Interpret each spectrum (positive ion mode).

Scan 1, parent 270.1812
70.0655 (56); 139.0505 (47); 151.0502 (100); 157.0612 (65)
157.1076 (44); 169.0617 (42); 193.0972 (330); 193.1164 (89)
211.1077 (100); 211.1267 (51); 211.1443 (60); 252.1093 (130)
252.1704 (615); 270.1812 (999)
Best ion formula, uncertain: C13H24N3O3+. Another ion of the same compound would help confirm this. Confidence 0.59. Elutes at 0.6 min.
Peak formulas, by exact mass: m/z 70.0655 C4H8N+; m/z 139.0505 C6H7N2O2+ (C7H17NO lost); m/z 157.0612 C6H9N2O3+ (C7H15N lost); m/z 193.0972 C10H13N2O2+ (C3H11NO lost); m/z 211.1077 C10H15N2O3+ (C3H9N lost); m/z 211.1443 C11H19N2O2+ (C2H5NO lost); m/z 252.1704 C13H22N3O2+ (H2O lost); m/z 270.1812 C13H24N3O3+ (precursor)

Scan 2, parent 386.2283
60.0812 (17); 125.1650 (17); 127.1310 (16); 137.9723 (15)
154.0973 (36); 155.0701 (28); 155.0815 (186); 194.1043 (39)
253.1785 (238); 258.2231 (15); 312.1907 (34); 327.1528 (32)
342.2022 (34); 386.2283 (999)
Ranked ion formulas (unconfirmed): C18H32N3O6+ (74% of fragment height). The first would be C18H31N3O6 as [M+H]+. If C18H32N3O6+: fragment formulas: 342.2022 C16H28N3O5+, 312.1907 C15H26N3O4+, 155.0815 C7H11N2O2+, 155.0701 C8H11O3+, 154.0973 C7H12N3O+, 60.0812 C3H10N+. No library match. Elutes at 0.5 min.

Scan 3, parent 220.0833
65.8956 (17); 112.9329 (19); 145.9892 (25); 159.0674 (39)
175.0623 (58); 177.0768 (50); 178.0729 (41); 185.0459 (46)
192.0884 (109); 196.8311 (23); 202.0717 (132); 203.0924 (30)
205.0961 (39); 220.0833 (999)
Best ion formula, uncertain: C9H10N5O2+. This spectrum alone may not be enough to confirm it. Confidence 0.84. Elutes at 2.4 min.
Candidates for C9H9N5O2 [M+H]+, with the chance of each: 2-amino-6-propanoyl-3H-pteridin-4-one, CCC(=O)c1cnc2nc(N)[nH]c(=O)c2n1, p=34%; Nc1nc2n[nH]c(CC#CCO)c2c(=O)[nH]1, p=5%; not listed, p=61%
Peak formulas, by exact mass: m/z 159.0674 C8H7N4+ (CH3NO2 lost); m/z 177.0768 C8H9N4O+ (HNCO lost); m/z 178.0729 C7H8N5O+ (C2H2O lost); m/z 185.0459 C9H5N4O+ (H2O + NH3 lost); m/z 192.0884 C8H10N5O+ (CO lost); m/z 202.0717 C9H8N5O+ (H2O lost); m/z 220.0833 C9H10N5O2+ (precursor)

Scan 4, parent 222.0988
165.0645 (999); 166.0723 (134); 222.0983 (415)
[M+H]+ of C9H11N5O2; best candidate, uncertain: Isosepiapterin, CCC(=O)C1=Nc2c([nH]c(N)nc2=O)NC1. Class: Pteridines and derivatives. Confidence 0.54. Elutes at 1.6 min.
Candidates, with the chance of each: Isosepiapterin, CCC(=O)C1=Nc2c([nH]c(N)nc2=O)NC1 as [M+H]+, p=54%; Dihydrobiopterin, CC(O)C(O)C1=Nc2c([nH]c(N)nc2=O)NC1 as [M+H-H2O]+, p=3%; not listed, p=43%
Peak formulas, by exact mass: m/z 165.0645 C6H7N5O+•; m/z 166.0723 C6H8N5O+ (C3H4O lost); m/z 222.0983 C9H12N5O2+ (precursor)

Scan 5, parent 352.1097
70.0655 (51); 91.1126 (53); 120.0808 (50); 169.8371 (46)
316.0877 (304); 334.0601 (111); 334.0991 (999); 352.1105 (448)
Precursor loses H2O to 334.0991, 2 H2O to 316.0877. Ranked ion formulas (unconfirmed): C20H19NO3P+ (72% of fragment height); C21H19ClNO2+ (72% of fragment height). The first would be C20H18NO3P as [M+H]+. If C20H19NO3P+: peaks explained: 120.0808 C8H10N+, 70.0655 C4H8N+. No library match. Elutes at 2.7 min.

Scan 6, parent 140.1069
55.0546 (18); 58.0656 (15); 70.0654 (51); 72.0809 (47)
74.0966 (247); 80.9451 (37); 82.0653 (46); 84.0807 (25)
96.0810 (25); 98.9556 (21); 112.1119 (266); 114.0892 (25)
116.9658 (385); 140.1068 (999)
Ion formula C8H14NO+; adduct and structure open. Confidence 0.99. Elutes at 0.9 min.
Peak formulas, by exact mass: m/z 55.0546 C4H7+ (C4H7NO lost); m/z 70.0654 C4H8N+ (C4H6O lost); m/z 72.0809 C4H10N+ (C4H4O lost); m/z 74.0966 C4H12N+ (C4H2O lost); m/z 82.0653 C5H8N+ (C3H6O lost); m/z 84.0807 C5H10N+ (C3H4O lost); m/z 96.0810 C6H10N+ (C2H4O lost); m/z 112.1119 C7H14N+ (CO lost); m/z 140.1068 C8H14NO+ (precursor)

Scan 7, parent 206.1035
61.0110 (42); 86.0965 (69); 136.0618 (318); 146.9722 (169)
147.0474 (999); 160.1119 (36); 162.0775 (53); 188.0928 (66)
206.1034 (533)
Fragments with one fitting formula: 162.0775 C7H8N5+, 136.0618 C5H6N5+, 86.0965 C5H12N+. No formula scored well. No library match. Elutes at 0.4 min.

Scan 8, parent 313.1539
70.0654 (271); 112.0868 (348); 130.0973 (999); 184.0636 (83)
Fragments with one fitting formula: 130.0973 C5H12N3O+, 112.0868 C5H10N3+, 70.0654 C4H8N+. No formula scored well. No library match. Elutes at 0.3 min.

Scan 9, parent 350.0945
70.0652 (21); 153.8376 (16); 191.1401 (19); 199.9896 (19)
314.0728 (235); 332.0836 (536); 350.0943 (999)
Precursor loses H2O to 332.0836, 2 H2O to 314.0728. Ranked ion formulas (unconfirmed): C20H17NO3P+ (85% of fragment height); C21H17ClNO2+ (85% of fragment height). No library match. Elutes at 0.8 min.

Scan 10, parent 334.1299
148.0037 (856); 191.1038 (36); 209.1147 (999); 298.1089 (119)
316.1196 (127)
Likely formula C12H25NO6S ([M+Na]+, ion C12H25NNaO6S+). Class: Fatty Acyls. Confidence 0.86. Elutes at 0.8 min.
Peak formulas, by exact mass: m/z 209.1147 C10H18NaO3+ (C2H7NO3S lost); m/z 316.1196 C12H23NNaO5S+ (H2O lost)

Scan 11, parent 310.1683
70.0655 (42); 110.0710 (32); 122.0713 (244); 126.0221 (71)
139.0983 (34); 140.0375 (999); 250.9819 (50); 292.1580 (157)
Precursor loses H2O to 292.1580. Fragments with one fitting formula: 122.0713 C6H8N3+. Ranked ion formulas (unconfirmed): C16H25ClN3O+ (76% of fragment height). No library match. Elutes at 2.9 min.

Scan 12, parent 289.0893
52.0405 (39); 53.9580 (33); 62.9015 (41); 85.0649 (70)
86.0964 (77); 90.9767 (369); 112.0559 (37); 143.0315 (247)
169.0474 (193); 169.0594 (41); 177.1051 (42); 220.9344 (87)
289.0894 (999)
Precursor loses C6H10O4 to 143.0315. Fragments with one fitting formula: 86.0964 C5H12N+, 85.0649 C5H9O+. No formula scored well. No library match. Elutes at 1.6 min.

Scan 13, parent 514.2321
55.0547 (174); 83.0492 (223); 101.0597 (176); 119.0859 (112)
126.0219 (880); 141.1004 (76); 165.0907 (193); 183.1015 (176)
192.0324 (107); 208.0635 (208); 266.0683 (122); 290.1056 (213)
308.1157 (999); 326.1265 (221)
Fragments with one fitting formula: 119.0859 C9H11+, 101.0597 C5H9O2+, 83.0492 C5H7O+, 55.0547 C4H7+. No formula scored well. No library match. Elutes at 2.8 min.

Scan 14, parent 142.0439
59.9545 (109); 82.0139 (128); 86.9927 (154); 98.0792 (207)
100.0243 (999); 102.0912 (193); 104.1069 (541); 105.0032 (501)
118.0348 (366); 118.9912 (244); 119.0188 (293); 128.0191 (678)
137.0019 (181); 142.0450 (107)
No formula scored well. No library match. Elutes at 0.3 min.

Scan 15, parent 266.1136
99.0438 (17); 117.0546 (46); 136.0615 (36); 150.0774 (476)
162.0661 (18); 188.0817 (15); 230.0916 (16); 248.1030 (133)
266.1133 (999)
Precursor loses H2O to 248.1030. Fragments with one fitting formula: 150.0774 C6H8N5+, 136.0615 C5H6N5+, 117.0546 C5H9O3+. No formula scored well. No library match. Elutes at 0.5 min.

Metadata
Source given for the study: environmental samples
Acquired on: Q Exactive
Run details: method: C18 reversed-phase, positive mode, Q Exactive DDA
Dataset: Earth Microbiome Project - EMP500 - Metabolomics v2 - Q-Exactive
